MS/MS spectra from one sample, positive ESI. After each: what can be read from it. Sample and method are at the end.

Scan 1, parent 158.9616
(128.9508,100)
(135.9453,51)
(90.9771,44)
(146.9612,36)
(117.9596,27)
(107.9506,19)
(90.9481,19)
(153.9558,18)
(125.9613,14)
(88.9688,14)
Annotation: Reads as inorganic or metal-containing ion. Elutes at 5.9 min.

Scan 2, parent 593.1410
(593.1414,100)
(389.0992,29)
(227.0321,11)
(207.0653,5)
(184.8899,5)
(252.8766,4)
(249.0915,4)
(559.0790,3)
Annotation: Formula candidates: C32H26NaO10+ (score 0.39, explains 68%); C27H30O13P+ (score 0.20, explains 68%). Elutes at 6.0 min.

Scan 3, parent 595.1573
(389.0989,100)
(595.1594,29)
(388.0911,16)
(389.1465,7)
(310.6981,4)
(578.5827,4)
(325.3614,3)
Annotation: Ion formula probably C32H28NaO10+. This scan alone may not settle the call. Elutes at 6.1 min.

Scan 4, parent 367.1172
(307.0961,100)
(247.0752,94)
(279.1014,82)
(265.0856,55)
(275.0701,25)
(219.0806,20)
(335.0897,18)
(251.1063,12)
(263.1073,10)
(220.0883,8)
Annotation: Likely formula C21H18O6 ([M+H]+, ion C21H19O6+). Elutes at 6.1 min.
Fragment ions: 279.1014: C18H15O3+ (C3H4O3 lost) | 275.0701: C18H11O3+ (C3H8O3 lost) | 265.0856: C17H13O3+ | 263.1073: C18H15O2+ | 251.1063: C17H15O2+ | 247.0752: C17H11O2+ | 219.0806: C16H11O+

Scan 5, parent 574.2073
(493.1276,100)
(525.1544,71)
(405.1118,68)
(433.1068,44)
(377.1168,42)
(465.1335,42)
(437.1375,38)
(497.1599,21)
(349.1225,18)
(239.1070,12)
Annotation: Likely formula C32H28O9 ([M+NH4]+, ion C32H32NO9+). Elutes at 6.2 min.
Fragment ions: 525.1544: C31H25O8+ (CH7NO lost) | 497.1599: C30H25O7+ (C2H7NO2 lost) | 493.1276: C30H21O7+ (C2H11NO2 lost) | 465.1335: C29H21O6+ | 377.1168: C26H17O3+ | 349.1225: C25H17O2+ | 239.1070: C16H15O2+

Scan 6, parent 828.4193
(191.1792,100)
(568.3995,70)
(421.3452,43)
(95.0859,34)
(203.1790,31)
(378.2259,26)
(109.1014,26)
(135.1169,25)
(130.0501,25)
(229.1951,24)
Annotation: Likely formula C41H65NO14S ([M+H]+, ion C41H66NO14S+). Elutes at 6.2 min.
Fragment ions: 378.2259: C25H32NS+ | 229.1951: C17H25+ | 203.1790: C15H23+ | 191.1792: C14H23+ | 135.1169: C10H15+ | 130.0501: C5H8NO3+ | 109.1014: C8H13+ | 95.0859: C7H11+

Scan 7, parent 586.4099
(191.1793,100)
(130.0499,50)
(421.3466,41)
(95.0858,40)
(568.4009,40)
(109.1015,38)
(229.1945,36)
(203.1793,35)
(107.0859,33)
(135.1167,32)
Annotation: Likely formula C35H55NO6 ([M+H]+, ion C35H56NO6+). Elutes at 6.2 min.
Fragment ions: 568.4009: C35H54NO5+ (H2O lost) | 421.3466: C30H45O+ | 203.1793: C15H23+ | 191.1793: C14H23+ | 135.1167: C10H15+ | 130.0499: C5H8NO3+ | 109.1015: C8H13+ | 107.0859: C8H11+ | 95.0858: C7H11+

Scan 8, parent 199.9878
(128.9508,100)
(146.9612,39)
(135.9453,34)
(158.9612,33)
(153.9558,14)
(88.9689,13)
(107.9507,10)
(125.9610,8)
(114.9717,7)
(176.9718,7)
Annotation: Reads as inorganic or metal-containing ion. Elutes at 6.4 min.

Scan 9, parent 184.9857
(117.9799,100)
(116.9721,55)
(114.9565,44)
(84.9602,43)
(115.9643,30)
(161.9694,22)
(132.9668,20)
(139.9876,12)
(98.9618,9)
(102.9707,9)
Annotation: Reads as inorganic or metal-containing ion. Elutes at 6.4 min.

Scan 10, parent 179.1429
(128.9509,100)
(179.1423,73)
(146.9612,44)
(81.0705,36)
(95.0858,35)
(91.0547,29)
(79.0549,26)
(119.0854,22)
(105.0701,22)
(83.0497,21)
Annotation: The ion is C12H19O+. Elutes at 6.4 min.
Fragment ions: 179.1423: C12H19O+ precursor | 119.0854: C9H11+ (C3H8O lost) | 105.0701: C8H9+ (C4H10O lost) | 95.0858: C7H11+ (C5H8O lost) | 91.0547: C7H7+ (C5H12O lost) | 83.0497: C5H7O+ (C7H12 lost) | 81.0705: C6H9+ (C6H10O lost) | 79.0549: C6H7+

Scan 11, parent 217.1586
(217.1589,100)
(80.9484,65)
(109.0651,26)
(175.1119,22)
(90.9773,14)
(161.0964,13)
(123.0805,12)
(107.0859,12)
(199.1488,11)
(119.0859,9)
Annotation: The ion is C15H21O+. Elutes at 6.4 min.
Fragment ions: 217.1589: C15H21O+ precursor | 199.1488: C15H19+ (H2O lost) | 175.1119: C12H15O+ (C3H6 lost) | 161.0964: C11H13O+ (C4H8 lost) | 123.0805: C8H11O+ (C7H10 lost) | 119.0859: C9H11+ (C6H10O lost) | 109.0651: C7H9O+ | 107.0859: C8H11+

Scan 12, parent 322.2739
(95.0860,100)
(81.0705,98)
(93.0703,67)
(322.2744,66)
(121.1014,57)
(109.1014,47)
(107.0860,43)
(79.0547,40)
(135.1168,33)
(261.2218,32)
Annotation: Tentatively the lipid NAE 18:3 (C20H35NO2, [M+H]+). Elutes at 6.4 min.
Fragment ions: 322.2744: C20H36NO2+ precursor | 261.2218: C18H29O+ (C2H7NO lost) | 135.1168: C10H15+ | 121.1014: C9H13+ | 109.1014: C8H13+ | 107.0860: C8H11+ | 95.0860: C7H11+ | 93.0703: C7H9+ | 81.0705: C6H9+ | 79.0547: C6H7+

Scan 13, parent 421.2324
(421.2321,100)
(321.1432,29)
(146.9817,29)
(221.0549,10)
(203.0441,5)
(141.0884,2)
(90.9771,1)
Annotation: Likely formula C18H39O7P ([M+Na]+, ion C18H39NaO7P+). Elutes at 6.5 min.
Possible structures for C18H39O7P [M+Na]+ (probability): 17% Tri(butoxyethyl)phosphate, CCCCOCCOP(=O)(OCCOCCCC)OCCOCCCC | 83% not listed
Fragment ions: 421.2321: C18H39NaO7P+ precursor | 221.0549: C6H15NaO5P+ | 203.0441: C6H13NaO4P+ | 146.9817: C2H5NaO4P+ | 141.0884: C6H14NaO2+

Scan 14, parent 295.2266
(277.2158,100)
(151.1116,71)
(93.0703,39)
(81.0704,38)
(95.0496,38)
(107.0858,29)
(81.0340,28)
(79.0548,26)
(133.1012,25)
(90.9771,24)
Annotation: The ion is C18H31O3+. Elutes at 6.5 min.
Fragment ions: 151.1116: C10H15O+ | 133.1012: C10H13+ | 107.0858: C8H11+ | 95.0496: C6H7O+ | 93.0703: C7H9+ | 81.0704: C6H9+ | 81.0340: C5H5O+ | 79.0548: C6H7+

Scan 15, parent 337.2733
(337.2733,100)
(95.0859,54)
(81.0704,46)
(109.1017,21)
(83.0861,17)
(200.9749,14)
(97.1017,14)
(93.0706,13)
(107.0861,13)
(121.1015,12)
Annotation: Likely formula C21H38O4 ([M+H-H2O]+, ion C21H37O3+). Elutes at 6.9 min.
Fragment ions: 337.2733: C21H37O3+ precursor | 121.1015: C9H13+ | 109.1017: C8H13+ | 107.0861: C8H11+ | 97.1017: C7H13+ | 95.0859: C7H11+ | 93.0706: C7H9+ | 83.0861: C6H11+ | 81.0704: C6H9+

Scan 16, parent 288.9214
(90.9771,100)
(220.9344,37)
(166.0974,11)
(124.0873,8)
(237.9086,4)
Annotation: Reads as inorganic or metal-containing ion. Elutes at 6.9 min.

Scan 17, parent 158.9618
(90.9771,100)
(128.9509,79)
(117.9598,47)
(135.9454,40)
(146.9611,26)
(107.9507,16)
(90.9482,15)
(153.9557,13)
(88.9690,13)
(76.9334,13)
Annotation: Reads as inorganic or metal-containing ion. Elutes at 7.0 min.

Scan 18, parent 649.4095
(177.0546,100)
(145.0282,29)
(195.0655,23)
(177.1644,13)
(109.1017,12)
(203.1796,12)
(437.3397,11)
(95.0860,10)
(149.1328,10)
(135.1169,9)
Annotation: [M+H]+ of C40H56O7; a weak lead is COc1cc(C=CC(=O)OC2C(O)CC3(C)C(CCC4(C)C3CC=C3C5C(C)C(C)CCC5(C(=O)O)CCC34C)C2(C)C)ccc1O or something close to it. Elutes at 7.0 min.
Possible structures for C40H56O7 [M+H]+ (probability): 5% COc1cc(C=CC(=O)OC2C(O)CC3(C)C(CCC4(C)C3CC=C3C5C(C)C(C)CCC5(C(=O)O)CCC34C)C2(C)C)ccc1O | 5% COc1cc(C=CC(=O)OCC23CCC4(C(=O)O)CCC(C)C(C)C4C2=CCC2C4(C)CCC(O)C(C)(C)C4CCC23C)ccc1O | 4% Eucalyptolic acid, COc1cc(C=CC(=O)OC2C(O)CC3(C)C(CCC4(C)C3CC=C3C5CC(C)(C)CCC5(C(=O)O)CCC34C)C2(C)C)ccc1O | 4% COc1cc(C=CC(=O)OCC23CCC4(C(=O)O)CCC(C)(C)CC4C2=CCC2C4(C)CCC(O)C(C)(C)C4CCC23C)ccc1O | 82% not listed
Fragment ions: 203.1796: C15H23+ | 195.0655: C10H11O4+ | 177.1644: C13H21+ | 177.0546: C10H9O3+ | 149.1328: C11H17+ | 145.0282: C9H5O2+ | 135.1169: C10H15+ | 109.1017: C8H13+ | 95.0860: C7H11+

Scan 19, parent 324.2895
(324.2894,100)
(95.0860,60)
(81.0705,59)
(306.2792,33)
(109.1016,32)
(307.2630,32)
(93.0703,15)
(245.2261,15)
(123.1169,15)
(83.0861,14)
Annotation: Likely formula C20H37NO2 ([M+H]+, ion C20H38NO2+). Elutes at 7.1 min.
Fragment ions: 324.2894: C20H38NO2+ precursor | 307.2630: C20H35O2+ (NH3 lost) | 306.2792: C20H36NO+ (H2O lost) | 245.2261: C18H29+ (C2H9NO2 lost) | 123.1169: C9H15+ | 109.1016: C8H13+ | 95.0860: C7H11+ | 93.0703: C7H9+ | 83.0861: C6H11+ | 81.0705: C6H9+

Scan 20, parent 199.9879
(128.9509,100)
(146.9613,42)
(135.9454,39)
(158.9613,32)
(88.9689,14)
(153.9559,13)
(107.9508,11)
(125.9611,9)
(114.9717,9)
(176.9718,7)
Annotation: Reads as inorganic or metal-containing ion. Elutes at 7.1 min.

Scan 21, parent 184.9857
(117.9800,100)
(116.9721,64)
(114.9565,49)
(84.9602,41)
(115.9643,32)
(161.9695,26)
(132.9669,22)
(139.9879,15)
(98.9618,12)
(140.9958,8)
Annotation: Reads as inorganic or metal-containing ion. Elutes at 7.1 min.

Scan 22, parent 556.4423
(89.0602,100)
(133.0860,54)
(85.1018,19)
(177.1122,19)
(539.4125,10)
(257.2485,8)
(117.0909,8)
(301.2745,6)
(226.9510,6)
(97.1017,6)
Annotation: [M+NH4]+ of C28H58O9; a weak lead is Octaethylene glycol monododecyl ether, CCCCCCCCCCCCOCCOCCOCCOCCOCCOCCOCCOCCO or something close to it. Elutes at 7.2 min.
Possible structures for C28H58O9 [M+NH4]+ (probability): 58% Octaethylene glycol monododecyl ether, CCCCCCCCCCCCOCCOCCOCCOCCOCCOCCOCCOCCO | 42% not listed
Fragment ions: 301.2745: C18H37O3+ | 257.2485: C16H33O2+ | 177.1122: C8H17O4+ | 133.0860: C6H13O3+ | 117.0909: C6H13O2+ | 97.1017: C7H13+ | 89.0602: C4H9O2+ | 85.1018: C6H13+

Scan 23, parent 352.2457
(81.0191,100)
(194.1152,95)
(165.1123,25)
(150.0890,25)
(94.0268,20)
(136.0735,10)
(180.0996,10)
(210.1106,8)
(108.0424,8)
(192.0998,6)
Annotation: Likely formula C18H35NO4 ([M+Na]+, ion C18H35NNaO4+). Elutes at 7.2 min.
Possible structures for C18H35NO4 [M+Na]+ (probability): 19% CCCCCCCCC1OOC(CCCCCCCC(N)=O)O1 (in silico) | 81% not listed
Fragment ions: 210.1106: C9H17NNaO3+ | 194.1152: C9H17NNaO2+ | 192.0998: C9H15NNaO2+ | 180.0996: C8H15NNaO2+ | 165.1123: C7H17O4+ | 150.0890: C7H13NNaO+ | 136.0735: C6H11NNaO+ | 108.0424: C4H7NNaO+ | 94.0268: C3H5NNaO+ | 81.0191: CH5O4+

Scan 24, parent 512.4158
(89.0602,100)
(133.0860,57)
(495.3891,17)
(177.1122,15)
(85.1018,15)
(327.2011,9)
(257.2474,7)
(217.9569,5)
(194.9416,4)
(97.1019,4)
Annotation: [M+NH4]+ of C26H54O8; probably Dodecylheptaglycol, CCCCCCCCCCCCOCCOCCOCCOCCOCCOCCOCCO or a near isomer. Elutes at 7.3 min.
Possible structures for C26H54O8 [M+NH4]+ (probability): 70% Dodecylheptaglycol, CCCCCCCCCCCCOCCOCCOCCOCCOCCOCCOCCO | 30% not listed
Fragment ions: 495.3891: C26H55O8+ (NH3 lost) | 327.2011: C14H31O8+ | 257.2474: C16H33O2+ | 177.1122: C8H17O4+ | 133.0860: C6H13O3+ | 89.0602: C4H9O2+ | 85.1018: C6H13+

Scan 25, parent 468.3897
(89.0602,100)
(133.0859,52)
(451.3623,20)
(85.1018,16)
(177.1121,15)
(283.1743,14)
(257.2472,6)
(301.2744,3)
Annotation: Likely formula C24H50O7 ([M+NH4]+, ion C24H54NO7+). Elutes at 7.3 min.
Possible structures for C24H50O7 [M+NH4]+ (probability): 38% Hexaethylene glycol monododecyl ether, CCCCCCCCCCCCOCCOCCOCCOCCOCCOCCO | 5% CCCCCCCCCCC(C)OCCOCCOCCOCCOCCOCCO (in silico) | 57% not listed
Fragment ions: 257.2472: C16H33O2+ | 85.1018: C6H13+

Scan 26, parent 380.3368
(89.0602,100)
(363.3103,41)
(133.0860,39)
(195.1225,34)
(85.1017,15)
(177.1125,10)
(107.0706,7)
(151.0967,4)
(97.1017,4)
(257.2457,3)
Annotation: [M+NH4]+ of C20H42O5; probably 3,6,9,12-Tetraoxatetracosan-1-ol, CCCCCCCCCCCCOCCOCCOCCOCCO or a near isomer. Class: Organooxygen compounds. Elutes at 7.4 min.
Possible structures for C20H42O5 [M+NH4]+ (probability): 83% 3,6,9,12-Tetraoxatetracosan-1-ol, CCCCCCCCCCCCOCCOCCOCCOCCO | 6% 2-[2-[2-[2-(3-methylundecoxy)ethoxy]ethoxy]ethoxy]ethanol, CCCCCCCCC(C)CCOCCOCCOCCOCCO | 11% not listed
Fragment ions: 363.3103: C20H43O5+ (NH3 lost) | 195.1225: C8H19O5+ | 151.0967: C6H15O4+ | 107.0706: C4H11O3+ | 97.1017: C7H13+ | 85.1017: C6H13+

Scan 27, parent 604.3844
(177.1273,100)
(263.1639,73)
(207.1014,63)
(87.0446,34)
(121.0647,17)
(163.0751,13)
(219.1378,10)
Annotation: Likely Cc1cc(CCC(=O)OCCOCCOCCOC(=O)CCc2cc(C)c(O)c(C(C)(C)C)c2)cc(C(C)(C)C)c1O (C34H50O8, [M+NH4]+). Elutes at 7.4 min.
Possible structures for C34H50O8 [M+NH4]+ (probability): 85% Cc1cc(CCC(=O)OCCOCCOCCOC(=O)CCc2cc(C)c(O)c(C(C)(C)C)c2)cc(C(C)(C)C)c1O | 15% not listed
Fragment ions: 263.1639: C16H23O3+ (piece *CCOC(=O)CCc1cc(C)c(O)c(C(C)(C)C)c1) | 219.1378: C14H19O2+ (piece *C(=O)CCc1cc(C)c(O)c(C(C)(C)C)c1) | 207.1014: C12H15O3+ | 177.1273: C12H17O+ (piece *Cc1cc(C)c(O)c(C(C)(C)C)c1) | 163.0751: C10H11O2+ | 121.0647: C8H9O+ | 87.0446: C4H7O2+

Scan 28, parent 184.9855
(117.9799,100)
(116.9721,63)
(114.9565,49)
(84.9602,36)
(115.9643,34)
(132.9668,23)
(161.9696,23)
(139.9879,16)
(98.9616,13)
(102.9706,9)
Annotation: Reads as inorganic or metal-containing ion. Elutes at 7.5 min.

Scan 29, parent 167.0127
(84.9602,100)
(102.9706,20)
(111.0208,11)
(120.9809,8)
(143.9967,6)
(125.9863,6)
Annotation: Reads as inorganic or metal-containing ion. Elutes at 7.5 min.

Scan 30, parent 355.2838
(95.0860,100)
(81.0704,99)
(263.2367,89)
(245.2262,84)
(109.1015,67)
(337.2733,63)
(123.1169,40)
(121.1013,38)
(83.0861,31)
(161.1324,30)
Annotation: Likely formula C21H38O4 ([M+H]+, ion C21H39O4+). Elutes at 7.7 min.
Fragment ions: 337.2733: C21H37O3+ (H2O lost) | 263.2367: C18H31O+ (C3H8O3 lost) | 245.2262: C18H29+ | 161.1324: C12H17+ | 123.1169: C9H15+ | 121.1013: C9H13+ | 109.1015: C8H13+ | 95.0860: C7H11+ | 83.0861: C6H11+ | 81.0704: C6H9+

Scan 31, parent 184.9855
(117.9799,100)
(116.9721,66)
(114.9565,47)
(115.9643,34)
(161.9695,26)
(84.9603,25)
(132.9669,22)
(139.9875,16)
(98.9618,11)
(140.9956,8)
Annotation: Reads as inorganic or metal-containing ion. Elutes at 7.8 min.

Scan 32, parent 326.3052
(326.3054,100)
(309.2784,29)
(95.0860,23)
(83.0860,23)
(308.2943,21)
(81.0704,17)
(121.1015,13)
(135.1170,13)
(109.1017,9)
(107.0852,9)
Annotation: The ion is C20H40NO2+. Elutes at 7.8 min.
Fragment ions: 326.3054: C20H40NO2+ precursor | 135.1170: C10H15+ | 121.1015: C9H13+ | 109.1017: C8H13+ | 107.0852: C8H11+ | 95.0860: C7H11+ | 83.0860: C6H11+ | 81.0704: C6H9+

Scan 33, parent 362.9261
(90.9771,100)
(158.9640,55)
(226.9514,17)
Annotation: Probably not a sample metabolite as such: salt cluster ion, C5H5O10Na6+. Elutes at 7.9 min.

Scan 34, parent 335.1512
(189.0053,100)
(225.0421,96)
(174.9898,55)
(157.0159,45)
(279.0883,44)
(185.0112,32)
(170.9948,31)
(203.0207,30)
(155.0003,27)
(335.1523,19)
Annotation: Probably not a sample metabolite as such: nickel adduct ion, NiC16H27N3O+. Elutes at 7.9 min.

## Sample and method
Species: Stachytarpheta cayennensis
Acquired on: Q Exactive
Run details: material: plant; extract: methanol-water (4:1); latitude and longitude as deposited: 21.63 N, 158.04 W; method: C18 reverse phase, positive mode, Q Exactive
Title: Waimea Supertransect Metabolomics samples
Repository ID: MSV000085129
